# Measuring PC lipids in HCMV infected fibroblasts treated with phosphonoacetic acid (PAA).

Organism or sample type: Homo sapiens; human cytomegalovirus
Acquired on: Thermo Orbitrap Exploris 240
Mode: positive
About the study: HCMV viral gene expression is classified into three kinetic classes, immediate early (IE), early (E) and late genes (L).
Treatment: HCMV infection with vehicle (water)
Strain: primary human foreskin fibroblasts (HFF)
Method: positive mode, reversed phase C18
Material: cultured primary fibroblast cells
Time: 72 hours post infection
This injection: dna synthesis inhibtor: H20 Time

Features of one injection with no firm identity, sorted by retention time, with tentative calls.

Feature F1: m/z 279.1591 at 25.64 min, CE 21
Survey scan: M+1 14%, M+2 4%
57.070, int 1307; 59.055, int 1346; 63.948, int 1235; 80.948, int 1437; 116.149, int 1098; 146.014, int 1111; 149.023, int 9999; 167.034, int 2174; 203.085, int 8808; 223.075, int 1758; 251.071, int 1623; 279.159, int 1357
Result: Composition C16H23O4+; not identified further. This scan alone may not settle the call.

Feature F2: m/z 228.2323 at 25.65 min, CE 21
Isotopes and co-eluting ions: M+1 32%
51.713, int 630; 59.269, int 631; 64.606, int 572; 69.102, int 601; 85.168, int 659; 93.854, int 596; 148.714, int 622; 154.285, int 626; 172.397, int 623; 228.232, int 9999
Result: Best ion formula, uncertain: C14H30NO+. This scan alone may not settle the call.

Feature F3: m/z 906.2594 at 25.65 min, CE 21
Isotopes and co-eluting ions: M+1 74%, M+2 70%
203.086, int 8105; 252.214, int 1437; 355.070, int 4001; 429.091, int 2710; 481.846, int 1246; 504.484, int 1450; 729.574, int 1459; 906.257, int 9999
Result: Reads as siloxane background ion. Confidence 0.95.

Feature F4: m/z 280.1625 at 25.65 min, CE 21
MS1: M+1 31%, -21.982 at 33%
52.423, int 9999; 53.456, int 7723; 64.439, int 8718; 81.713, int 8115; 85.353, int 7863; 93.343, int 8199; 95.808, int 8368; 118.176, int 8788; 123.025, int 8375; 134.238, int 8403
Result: Composition C16H23O4+; not identified further. The selected precursor is its M+1 isotope peak.

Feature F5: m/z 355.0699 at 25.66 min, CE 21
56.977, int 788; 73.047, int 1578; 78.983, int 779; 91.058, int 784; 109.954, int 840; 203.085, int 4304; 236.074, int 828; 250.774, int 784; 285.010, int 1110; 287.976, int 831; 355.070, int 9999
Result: Reads as siloxane background ion. Confidence 0.95.

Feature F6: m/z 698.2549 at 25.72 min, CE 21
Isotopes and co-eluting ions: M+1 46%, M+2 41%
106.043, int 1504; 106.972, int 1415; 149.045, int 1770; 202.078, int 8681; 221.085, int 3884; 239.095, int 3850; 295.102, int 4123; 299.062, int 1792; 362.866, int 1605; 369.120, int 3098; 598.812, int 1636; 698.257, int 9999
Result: Reads as siloxane background ion. This scan alone may not settle the call. Confidence 0.93.

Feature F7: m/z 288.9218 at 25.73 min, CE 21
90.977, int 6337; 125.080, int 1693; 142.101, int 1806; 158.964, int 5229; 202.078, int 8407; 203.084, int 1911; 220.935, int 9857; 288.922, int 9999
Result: Reads as inorganic or metal-containing ion. Confidence 0.80.

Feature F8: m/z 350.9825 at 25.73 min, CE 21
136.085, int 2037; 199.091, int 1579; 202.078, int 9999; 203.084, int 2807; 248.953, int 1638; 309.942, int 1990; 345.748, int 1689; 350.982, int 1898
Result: Reads as inorganic or metal-containing ion. This scan alone may not settle the call. Confidence 0.78.

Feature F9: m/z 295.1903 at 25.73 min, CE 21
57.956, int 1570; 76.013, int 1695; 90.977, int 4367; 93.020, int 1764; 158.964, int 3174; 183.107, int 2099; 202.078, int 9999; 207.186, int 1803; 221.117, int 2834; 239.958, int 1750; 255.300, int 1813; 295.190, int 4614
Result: Composition C17H27O4+; not identified further. Another ion of the same compound would help confirm this. Much of the strong signal is not assigned to this ion. The spectrum may be mixed.

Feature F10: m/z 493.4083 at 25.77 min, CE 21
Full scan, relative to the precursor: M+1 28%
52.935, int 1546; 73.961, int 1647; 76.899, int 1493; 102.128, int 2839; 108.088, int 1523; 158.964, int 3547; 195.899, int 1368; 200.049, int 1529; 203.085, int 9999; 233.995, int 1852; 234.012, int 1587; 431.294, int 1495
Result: Best ion formula, uncertain: C30H54NO4+. The selected precursor is its M+1 isotope peak.

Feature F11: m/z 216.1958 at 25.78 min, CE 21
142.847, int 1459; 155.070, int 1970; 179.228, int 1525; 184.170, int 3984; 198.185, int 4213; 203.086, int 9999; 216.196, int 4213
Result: Composition C12H26NO2+; not identified further. This scan alone may not settle the call. Much of the strong signal is not assigned to this ion.

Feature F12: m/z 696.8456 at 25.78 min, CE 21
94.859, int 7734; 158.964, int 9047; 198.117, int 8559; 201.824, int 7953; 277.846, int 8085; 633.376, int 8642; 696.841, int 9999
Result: Reads as inorganic or metal-containing ion. Confidence 0.65.

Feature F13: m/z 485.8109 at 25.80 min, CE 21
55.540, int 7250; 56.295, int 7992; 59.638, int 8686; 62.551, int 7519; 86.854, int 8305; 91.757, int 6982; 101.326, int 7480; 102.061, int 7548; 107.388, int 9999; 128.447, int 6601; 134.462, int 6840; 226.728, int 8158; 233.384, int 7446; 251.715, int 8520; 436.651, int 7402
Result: Reads as inorganic or metal-containing ion. This scan alone may not settle the call. Confidence 0.78.

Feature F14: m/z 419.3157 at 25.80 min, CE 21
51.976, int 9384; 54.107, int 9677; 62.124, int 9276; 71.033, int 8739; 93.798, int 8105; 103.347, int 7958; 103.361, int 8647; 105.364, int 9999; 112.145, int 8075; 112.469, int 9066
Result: Best ion formula, uncertain: C26H43O4+. Much of the strong signal is not assigned to this ion.

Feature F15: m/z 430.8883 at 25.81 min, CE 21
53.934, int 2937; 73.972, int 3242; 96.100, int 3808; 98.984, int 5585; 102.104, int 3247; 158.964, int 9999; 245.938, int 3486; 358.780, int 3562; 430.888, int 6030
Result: Reads as inorganic or metal-containing ion. Confidence 0.65. The spectrum may be mixed.

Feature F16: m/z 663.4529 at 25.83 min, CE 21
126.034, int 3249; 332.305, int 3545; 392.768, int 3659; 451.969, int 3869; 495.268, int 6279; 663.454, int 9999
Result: Composition C42H64O4P+; not identified further. This scan alone may not settle the call.

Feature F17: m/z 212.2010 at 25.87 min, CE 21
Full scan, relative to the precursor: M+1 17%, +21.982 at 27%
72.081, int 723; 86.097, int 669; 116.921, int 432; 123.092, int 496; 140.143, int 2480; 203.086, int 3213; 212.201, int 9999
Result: Best ion formula, uncertain: C13H26NO+.

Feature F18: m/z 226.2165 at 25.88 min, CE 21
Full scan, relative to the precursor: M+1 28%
87.908, int 928; 90.977, int 1059; 110.010, int 923; 113.933, int 956; 154.159, int 3215 C10H20N+; 184.170, int 1113 C11H22NO+; 226.217, int 9999 C14H28NO+ (precursor)
Result: Best ion formula, uncertain: C14H28NO+. Confidence 0.74.

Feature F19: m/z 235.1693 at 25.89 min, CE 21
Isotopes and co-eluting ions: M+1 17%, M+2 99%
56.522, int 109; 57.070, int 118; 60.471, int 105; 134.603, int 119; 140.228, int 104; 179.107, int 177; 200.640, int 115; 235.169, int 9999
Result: [M+H]+ of C15H22O2, probably 3,5-Ditert-butyl-4-hydroxybenzaldehyde, CC(C)(C)c1cc(C=O)cc(C(C)(C)C)c1O.
